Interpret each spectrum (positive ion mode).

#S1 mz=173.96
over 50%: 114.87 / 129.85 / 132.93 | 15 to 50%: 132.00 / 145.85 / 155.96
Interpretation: Likely inorganic or metal-containing ion. The spectrum may be mixed. Elutes at 106.1 min. Collision energy 35.

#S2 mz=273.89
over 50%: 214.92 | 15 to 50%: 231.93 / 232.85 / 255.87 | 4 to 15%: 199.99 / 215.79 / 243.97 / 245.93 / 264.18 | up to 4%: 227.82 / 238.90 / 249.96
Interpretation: Likely inorganic or metal-containing ion. Elutes at 106.0 min. Collision energy 35.

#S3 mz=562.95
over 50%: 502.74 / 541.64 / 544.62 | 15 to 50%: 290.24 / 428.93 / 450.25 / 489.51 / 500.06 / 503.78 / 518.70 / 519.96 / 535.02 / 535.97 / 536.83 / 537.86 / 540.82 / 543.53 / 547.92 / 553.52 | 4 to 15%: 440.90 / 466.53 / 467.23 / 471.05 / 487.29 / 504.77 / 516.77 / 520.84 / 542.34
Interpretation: Likely inorganic or metal-containing ion. Elutes at 106.1 min. Collision energy 35.

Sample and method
Instrument: LTQ-FT (Thermo Fisher Scientific)
This injection: blank injection
Title: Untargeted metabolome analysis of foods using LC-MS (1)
